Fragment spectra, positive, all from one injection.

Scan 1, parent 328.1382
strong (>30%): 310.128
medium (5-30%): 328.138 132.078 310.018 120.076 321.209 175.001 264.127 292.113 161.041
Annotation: Losses from the precursor: H2O to 310.128. Best ion formula, uncertain: C15H22NO7+. Elutes at 0.6 min.

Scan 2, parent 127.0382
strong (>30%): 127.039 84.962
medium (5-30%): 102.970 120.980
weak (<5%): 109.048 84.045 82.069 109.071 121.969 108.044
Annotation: No confident formula. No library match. Elutes at 0.6 min.

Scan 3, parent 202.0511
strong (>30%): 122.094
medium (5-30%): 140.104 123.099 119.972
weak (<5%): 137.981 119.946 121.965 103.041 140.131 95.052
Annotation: Losses from the precursor: SO3 to 122.094. Tentatively Cyclamate, O=S(=O)(O)NC1CCCCC1 (C6H13NO3S, [M+Na]+). A better scan would help confirm this. Elutes at 0.9 min.
Candidates for C6H13NO3S [M+Na]+, with the chance of each: Cyclamate, O=S(=O)(O)NC1CCCCC1: 0.59; not listed: 0.41

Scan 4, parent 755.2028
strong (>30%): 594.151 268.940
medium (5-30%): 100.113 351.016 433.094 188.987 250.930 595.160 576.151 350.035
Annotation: Small ions: 100.113 C6H14N+. No confident formula. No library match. Elutes at 0.9 min.

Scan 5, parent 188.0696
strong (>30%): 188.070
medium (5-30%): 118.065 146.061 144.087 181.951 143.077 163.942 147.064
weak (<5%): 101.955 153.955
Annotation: Best ion formula, uncertain: C11H10NO2+. Elutes at 0.9 min.

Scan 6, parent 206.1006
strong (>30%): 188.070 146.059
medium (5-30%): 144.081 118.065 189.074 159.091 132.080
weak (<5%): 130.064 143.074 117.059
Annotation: Small ions: 144.081 C10H10N+, 118.065 C8H8N+. No confident formula. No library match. Elutes at 1.0 min.

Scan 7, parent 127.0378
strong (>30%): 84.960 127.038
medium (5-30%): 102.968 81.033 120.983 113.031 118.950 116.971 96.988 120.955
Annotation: Reads as inorganic or metal-containing ion. Elutes at 1.2 min.

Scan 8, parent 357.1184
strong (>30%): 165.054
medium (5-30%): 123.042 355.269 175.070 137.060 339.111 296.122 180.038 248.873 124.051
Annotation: Main product ions: 165.054 C9H9O3+, 137.060 C8H9O2+. Ion C16H21O9+, likely [M+H]+ of C16H20O9; structure open. Elutes at 1.4 min.
Candidates for C16H20O9 [M+H]+, with the chance of each: O=C(CCc1ccc(O)c(O)c1)OC1CC(O)(C(=O)O)CC(O)C1O: 0.19; not listed: 0.81

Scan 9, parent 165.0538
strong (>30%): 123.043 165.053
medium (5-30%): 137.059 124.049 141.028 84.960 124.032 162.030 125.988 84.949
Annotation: Losses from the precursor: CO to 137.059, C2H2O to 123.043. Best ion formula, uncertain: C9H9O3+. A better scan would help confirm this. Elutes at 1.5 min.

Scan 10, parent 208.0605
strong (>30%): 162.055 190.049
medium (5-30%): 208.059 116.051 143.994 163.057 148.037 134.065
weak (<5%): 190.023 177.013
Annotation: Losses from the precursor: H2O to 190.049, CH2O2 to 162.055. Ion C10H10NO4+, likely [M+H]+ of C10H9NO4; structure open. A better scan would help confirm this. Elutes at 1.5 min.

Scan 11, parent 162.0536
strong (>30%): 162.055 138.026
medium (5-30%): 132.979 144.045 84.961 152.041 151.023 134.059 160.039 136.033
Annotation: Losses from the precursor: CO to 134.059. Best ion formula, uncertain: C9H8NO2+. A better scan would help confirm this. Elutes at 1.6 min.

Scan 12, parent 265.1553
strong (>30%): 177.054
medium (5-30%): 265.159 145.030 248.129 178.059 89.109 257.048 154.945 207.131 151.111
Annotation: Losses from the precursor: NH3 to 248.129. Likely Feruloylputrescine, COc1cc(C=CC(=O)NCCCCN)ccc1O or a close isomer (C14H20N2O3, [M+H]+). A better scan would help confirm this. Elutes at 1.8 min.
Candidates for C14H20N2O3 [M+H]+, with the chance of each: Feruloylputrescine, COc1cc(C=CC(=O)NCCCCN)ccc1O: 0.42; COc1ccc(C=CC(=O)NCCCCN)cc1O: 0.17; not listed: 0.41

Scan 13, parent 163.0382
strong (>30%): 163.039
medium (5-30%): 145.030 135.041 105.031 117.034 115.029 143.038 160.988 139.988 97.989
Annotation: Ion C9H7O3+, likely [M+H]+ of C9H6O3; structure open. Elutes at 1.9 min.

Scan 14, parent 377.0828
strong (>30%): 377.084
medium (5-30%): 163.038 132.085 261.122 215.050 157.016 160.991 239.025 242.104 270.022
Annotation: Best ion formula, uncertain: C16H18NaO9+. A better scan would help confirm this. Elutes at 1.9 min.

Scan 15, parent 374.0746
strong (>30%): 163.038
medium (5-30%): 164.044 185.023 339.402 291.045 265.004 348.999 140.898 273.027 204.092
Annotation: No confident formula. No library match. Elutes at 1.9 min.

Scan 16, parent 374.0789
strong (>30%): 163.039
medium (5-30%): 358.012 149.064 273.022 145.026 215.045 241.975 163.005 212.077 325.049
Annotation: Best ion formula, uncertain: C19H17ClNO5+. Elutes at 1.9 min.

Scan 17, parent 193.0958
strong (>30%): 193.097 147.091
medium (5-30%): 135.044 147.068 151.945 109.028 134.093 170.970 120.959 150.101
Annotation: Losses from the precursor: CH2O2 to 147.091. Best ion formula, uncertain: C10H13N2O2+. A better scan would help confirm this. Elutes at 2.1 min.

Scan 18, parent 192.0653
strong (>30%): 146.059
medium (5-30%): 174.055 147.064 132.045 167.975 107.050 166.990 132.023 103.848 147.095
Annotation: Losses from the precursor: H2O to 174.055, CH2O2 to 146.059. Tentatively (2-oxo-2,3-dihydro-1H-indol-3-yl)acetic acid, O=C(O)CC1C(O)=Nc2ccccc21 (C10H9NO3, [M+H]+). A better scan would help confirm this. Elutes at 2.1 min.
Candidates for C10H9NO3 [M+H]+, with the chance of each: (2-oxo-2,3-dihydro-1H-indol-3-yl)acetic acid, O=C(O)CC1C(O)=Nc2ccccc21: 0.57; 5-hydroxyindole-3-acetic acid, O=C(O)Cc1c[nH]c2ccc(O)cc12: 0.04; not listed: 0.39

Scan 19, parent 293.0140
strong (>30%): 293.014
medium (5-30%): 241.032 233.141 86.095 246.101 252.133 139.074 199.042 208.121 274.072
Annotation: Best ion formula, uncertain: C9H10N4NaO2S2+. A better scan would help confirm this. Elutes at 2.2 min.

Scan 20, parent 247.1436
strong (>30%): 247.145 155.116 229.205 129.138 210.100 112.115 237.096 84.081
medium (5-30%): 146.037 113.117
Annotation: Best ion formula, uncertain: C14H19N2O2+. A better scan would help confirm this. Some main peaks are unassigned, so the spectrum may be mixed. Elutes at 2.5 min.

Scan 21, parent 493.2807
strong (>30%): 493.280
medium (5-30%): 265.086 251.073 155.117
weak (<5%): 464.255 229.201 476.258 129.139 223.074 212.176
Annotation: Main product ions: 265.086 C17H13O3+, 155.117 C8H15N2O+. Best ion formula, uncertain: C28H37N4O4+. Elutes at 2.5 min.
Candidates for C28H36N4O4 [M+H]+, with the chance of each: O=C1C2c3cc(ccc3OC2c2ccc(O)cc2)C2CC(O)=NCCCN1CCCCNCCCN2: 0.35; O=C1CC2NCCCNCCCCN(CCCN1)C(=O)C=Cc1ccc(O)c(c1)Oc1ccc2cc1: 0.06; O=C1CC2NCCCNCCCCN(CCCN1)C(=O)C1c3c(cccc32)OC1c1ccc(O)cc1: 0.05; not listed: 0.54

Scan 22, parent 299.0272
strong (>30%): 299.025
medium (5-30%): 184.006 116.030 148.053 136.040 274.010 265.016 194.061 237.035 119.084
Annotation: Ion formula C10H11N4O3S2+; adduct and structure open. A better scan would help confirm this. Elutes at 2.5 min.

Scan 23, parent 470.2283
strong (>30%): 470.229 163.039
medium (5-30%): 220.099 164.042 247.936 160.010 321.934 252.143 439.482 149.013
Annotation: Main product ions: 252.143 C10H22NO6+, 163.039 C9H7O3+. [M+H]+ of C25H31N3O6; a weak lead is Di-caffeoyl-spermidine, O=C(C=Cc1ccc(O)c(O)c1)NCCCCNCCCNC(=O)C=Cc1ccc(O)c(O)c1 or something close to it. Elutes at 2.5 min.

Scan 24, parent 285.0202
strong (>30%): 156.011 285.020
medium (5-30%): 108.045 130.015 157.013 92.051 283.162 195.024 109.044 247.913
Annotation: Tentatively Sulfaclozine, Nc1ccc(S(=O)(=O)Nc2cncc(Cl)n2)cc1 (C10H9ClN4O2S, [M+H]+). Class: Benzene and substituted derivatives. Elutes at 2.5 min.
Candidates for C10H9ClN4O2S [M+H]+, with the chance of each: Sulfaclozine, Nc1ccc(S(=O)(=O)Nc2cncc(Cl)n2)cc1: 0.56; Sulfachloropyridazine, Nc1ccc(S(=O)(=O)Nc2ccc(Cl)nn2)cc1: 0.34; sulfachlorpyrazine, Nc1ccc(S(=O)(=O)Nc2cnc(Cl)cn2)cc1: 0.05; not listed: 0.05

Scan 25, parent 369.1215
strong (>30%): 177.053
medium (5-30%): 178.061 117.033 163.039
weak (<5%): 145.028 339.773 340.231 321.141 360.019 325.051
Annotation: [M+H]+ of C17H20O9; a weak lead is 3-O-Feruloylquinic acid, COc1cc(C=CC(=O)OC2CC(O)(C(=O)O)CC(O)C2O)ccc1O or something close to it. A better scan would help confirm this. Elutes at 2.6 min.
Candidates for C17H20O9 [M+H]+, with the chance of each: 3-O-Feruloylquinic acid, COc1cc(C=CC(=O)OC2CC(O)(C(=O)O)CC(O)C2O)ccc1O: 0.23; Methyl chlorogenate, COC(=O)C1(O)CC(O)C(O)C(OC(=O)C=Cc2ccc(O)c(O)c2)C1: 0.20; 4-Feruloylquinic acid, COc1cc(C=CC(=O)OC2C(O)CC(O)(C(=O)O)CC2O)ccc1O: 0.12; not listed: 0.45

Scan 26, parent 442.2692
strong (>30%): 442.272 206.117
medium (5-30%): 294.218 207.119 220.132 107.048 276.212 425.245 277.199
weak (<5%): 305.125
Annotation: Best ion formula, uncertain: C25H36N3O4+. A better scan would help confirm this. Elutes at 2.6 min.

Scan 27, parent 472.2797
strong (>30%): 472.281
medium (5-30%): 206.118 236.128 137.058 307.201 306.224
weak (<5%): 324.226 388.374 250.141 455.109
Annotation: Ion C26H38N3O5+, likely [M+H]+ of C26H37N3O5; structure open. A better scan would help confirm this. Elutes at 2.6 min.

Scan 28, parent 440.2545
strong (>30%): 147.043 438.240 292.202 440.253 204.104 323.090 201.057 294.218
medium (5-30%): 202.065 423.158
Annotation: Best ion formula, uncertain: C25H34N3O4+. Elutes at 2.8 min.
Candidates for C25H33N3O4 [M+H]+, with the chance of each: O=C(C=Cc1ccc(O)cc1)NCCCNCCCCNC(=O)CCc1ccc(O)cc1 (in silico): 0.10; O=C(C=Cc1ccc(O)cc1)NCCCCNCCCNC(=O)CCc1ccc(O)cc1 (in silico): 0.04; not listed: 0.86

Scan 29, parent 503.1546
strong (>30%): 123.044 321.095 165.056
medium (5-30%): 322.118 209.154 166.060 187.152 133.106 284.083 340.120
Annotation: Peaks explained: 321.095 C16H17O7+, 123.044 C7H7O2+. Best ion formula, uncertain: C25H27O11+. Elutes at 2.8 min.

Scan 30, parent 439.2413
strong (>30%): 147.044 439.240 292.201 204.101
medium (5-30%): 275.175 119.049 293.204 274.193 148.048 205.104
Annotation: Likely Dicoumaroyl Spermidine, O=C(C=Cc1ccc(O)cc1)NCCCCNCCCNC(=O)C=Cc1ccc(O)cc1 or a close isomer (C25H31N3O4, [M+H]+). The selected precursor is its M+1 isotope peak. Elutes at 2.8 min.

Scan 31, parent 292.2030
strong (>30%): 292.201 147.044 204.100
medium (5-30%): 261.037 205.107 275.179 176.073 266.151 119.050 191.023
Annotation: Best ion formula, uncertain: C16H26N3O2+. Possibly formed in the source. Elutes at 2.8 min.

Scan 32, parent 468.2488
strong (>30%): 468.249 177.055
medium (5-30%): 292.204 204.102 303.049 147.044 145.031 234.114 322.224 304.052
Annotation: Fragments: 234.114 C13H16NO3+, 204.102 C12H14NO2+, 177.055 C10H9O3+, 147.044 C9H7O2+. Ion C26H34N3O5+, likely [M+H]+ of C26H33N3O5; structure open. Elutes at 2.8 min.
Candidates for C26H33N3O5 [M+H]+, with the chance of each: COc1cc(C=CC(=O)NCCCCNCCCNC(=O)C=Cc2ccc(O)cc2)ccc1O: 0.15; COc1cc(C=CC(=O)N(CCCN)CCCCNC(=O)C=Cc2ccc(O)cc2)ccc1O: 0.08; COc1cc(C=CC(=O)NCCCNCCCCNC(=O)C=Cc2ccc(O)cc2)ccc1O: 0.04; COc1cc(C=CC(=O)N(CCCCN)CCCNC(=O)C=Cc2ccc(O)cc2)ccc1O: 0.04; not listed: 0.69

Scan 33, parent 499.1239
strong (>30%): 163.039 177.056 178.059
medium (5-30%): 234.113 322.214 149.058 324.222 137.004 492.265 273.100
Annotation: Ion formula C25H23O11+; adduct and structure open. A better scan would help confirm this. Elutes at 2.9 min.
Candidates, with the chance of each: Isochlorogenic acid A, O=C(C=Cc1ccc(O)c(O)c1)OC1CC(O)(C(=O)O)CC(OC(=O)C=Cc2ccc(O)c(O)c2)C1O as [M+H-H2O]+: 0.06; 3,4-Dicaffeoyl-1,5-quinolactone, O=C(C=Cc1ccc(O)c(O)c1)OC1CC2(O)CC(OC2=O)C1OC(=O)C=Cc1ccc(O)c(O)c1 as [M+H]+: 0.04; Cynarin, O=C(C=Cc1ccc(O)c(O)c1)OC1CC(OC(=O)C=Cc2ccc(O)c(O)c2)(C(=O)O)CC(O)C1O as [M+H-H2O]+: 0.04; not listed: 0.86

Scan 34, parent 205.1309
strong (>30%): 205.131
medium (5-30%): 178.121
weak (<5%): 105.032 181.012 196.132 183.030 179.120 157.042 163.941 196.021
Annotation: Losses from the precursor: HCN to 178.121. Ion formula C10H18N2NaO+; adduct and structure open. A better scan would help confirm this. Elutes at 3.0 min.

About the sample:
Organism: Homo sapiens
MS platform: impact
Preparation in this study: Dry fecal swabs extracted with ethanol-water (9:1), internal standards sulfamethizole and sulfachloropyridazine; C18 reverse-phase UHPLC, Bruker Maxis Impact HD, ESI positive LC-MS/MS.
Run details: method: C18 reverse phase, ESI positive, Maxis Impact HD; extract: ethanol-water (9:1); time: day 24; material: feces; clinical group: healthy
Dataset: Malawi Legume Study
